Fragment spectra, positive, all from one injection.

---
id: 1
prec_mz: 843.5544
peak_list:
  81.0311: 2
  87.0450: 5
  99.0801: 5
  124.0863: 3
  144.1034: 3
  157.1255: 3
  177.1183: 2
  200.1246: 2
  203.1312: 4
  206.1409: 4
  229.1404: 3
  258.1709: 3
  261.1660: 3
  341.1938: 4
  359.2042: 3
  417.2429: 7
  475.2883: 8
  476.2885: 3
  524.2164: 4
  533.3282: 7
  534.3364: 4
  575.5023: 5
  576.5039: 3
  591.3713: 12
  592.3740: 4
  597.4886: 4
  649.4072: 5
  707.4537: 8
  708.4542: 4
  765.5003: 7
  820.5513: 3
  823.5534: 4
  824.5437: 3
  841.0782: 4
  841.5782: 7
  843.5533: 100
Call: Fragments with one fitting formula: 124.0863 C6H10N3+, 87.0450 C4H7O2+. Formula: undetermined. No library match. RT 10.8 min.

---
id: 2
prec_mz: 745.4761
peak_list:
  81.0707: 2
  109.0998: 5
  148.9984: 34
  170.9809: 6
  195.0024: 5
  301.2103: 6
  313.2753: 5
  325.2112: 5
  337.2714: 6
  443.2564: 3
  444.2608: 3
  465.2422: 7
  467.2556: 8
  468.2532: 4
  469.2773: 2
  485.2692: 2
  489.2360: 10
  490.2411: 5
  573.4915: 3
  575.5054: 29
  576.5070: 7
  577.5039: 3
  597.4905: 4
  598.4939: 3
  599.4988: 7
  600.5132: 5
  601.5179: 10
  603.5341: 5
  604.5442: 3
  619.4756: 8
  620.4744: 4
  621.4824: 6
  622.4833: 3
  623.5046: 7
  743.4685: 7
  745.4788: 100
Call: Ion C41H71NaO8P+, likely [M+Na]+ of C41H71O8P; structure open. Another ion of the same compound would help confirm this. Estimated probability 0.79. RT 11.4 min.
Peak assignments: 745.4788 precursor; 623.5046 C39H68NaO4+; 621.4824 C39H66NaO4+; 603.5341 C39H71O4+; 600.5132 C39H68O4+•; 597.4905 C39H65O4+; 575.5054 C37H67O4+; 573.4915 C37H65O4+; 489.2360 C25H39NaO6P+; 485.2692 C25H42O7P+; 443.2564 C23H40O6P+; 313.2753 C19H37O3+; 195.0024 C3H9NaO6P+; 170.9809 C4H5NaO4P+; 148.9984 C2H7NaO4P+; 81.0707 C6H9+

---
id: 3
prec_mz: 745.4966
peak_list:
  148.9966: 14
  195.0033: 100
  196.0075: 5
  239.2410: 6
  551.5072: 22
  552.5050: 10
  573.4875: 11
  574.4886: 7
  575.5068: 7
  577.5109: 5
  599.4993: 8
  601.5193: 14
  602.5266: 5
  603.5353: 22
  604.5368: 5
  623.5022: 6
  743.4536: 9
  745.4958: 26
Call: Ion C38H75NaO10P+, likely [M+Na]+ of C38H75O10P; structure open. Likely class: Glycerophospholipids. Estimated probability 0.94. RT 13.2 min.
Peak assignments: 745.4958 precursor; 623.5022 C34H72O7P+; 603.5353 C37H72NaO4+; 601.5193 C37H70NaO4+; 575.5068 C37H67O4+; 195.0033 C3H9NaO6P+; 148.9966 C2H7NaO4P+

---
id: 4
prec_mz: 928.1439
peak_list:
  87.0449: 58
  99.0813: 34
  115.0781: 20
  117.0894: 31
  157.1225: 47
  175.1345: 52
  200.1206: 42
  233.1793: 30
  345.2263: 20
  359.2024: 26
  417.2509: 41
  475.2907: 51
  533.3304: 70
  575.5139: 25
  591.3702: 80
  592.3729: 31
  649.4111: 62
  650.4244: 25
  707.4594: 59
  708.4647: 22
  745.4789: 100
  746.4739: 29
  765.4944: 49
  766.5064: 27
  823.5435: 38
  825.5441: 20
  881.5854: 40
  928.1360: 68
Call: Fragments with one fitting formula: 99.0813 C6H11O+, 87.0449 C4H7O2+. Formula: undetermined. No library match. RT 11.3 min.

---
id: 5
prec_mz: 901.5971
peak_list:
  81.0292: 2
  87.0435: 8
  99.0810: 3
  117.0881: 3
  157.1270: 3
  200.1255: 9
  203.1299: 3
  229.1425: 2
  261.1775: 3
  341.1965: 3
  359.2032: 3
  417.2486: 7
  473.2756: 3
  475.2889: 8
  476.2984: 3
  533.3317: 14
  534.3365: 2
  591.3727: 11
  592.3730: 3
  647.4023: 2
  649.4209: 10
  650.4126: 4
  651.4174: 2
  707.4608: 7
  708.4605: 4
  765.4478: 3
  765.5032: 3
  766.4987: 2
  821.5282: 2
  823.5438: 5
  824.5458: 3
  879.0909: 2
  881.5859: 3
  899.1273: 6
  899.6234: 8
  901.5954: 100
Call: Losses from the precursor: HF to 881.5859. Fragments with one fitting formula: 99.0810 C6H11O+, 87.0435 C4H7O2+. Formula: undetermined. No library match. RT 11.1 min.

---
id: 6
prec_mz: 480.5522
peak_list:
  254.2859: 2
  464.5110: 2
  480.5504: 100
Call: The ion is C33H70N+. A better scan would help confirm this. RT 11.5 min.

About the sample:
Source given for the study: food metagenome
MS platform: maXis
Preparation in this study: Standard ethanol extraction; C18 reversed-phase UHPLC; Bruker maXis Impact Q-TOF, positive polarity LC-MS/MS.
Method: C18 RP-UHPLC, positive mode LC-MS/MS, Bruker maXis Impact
Extract: ethanol
Material: grapes
Title: GFOP - Food - Plate2 fruit vegetable
MassIVE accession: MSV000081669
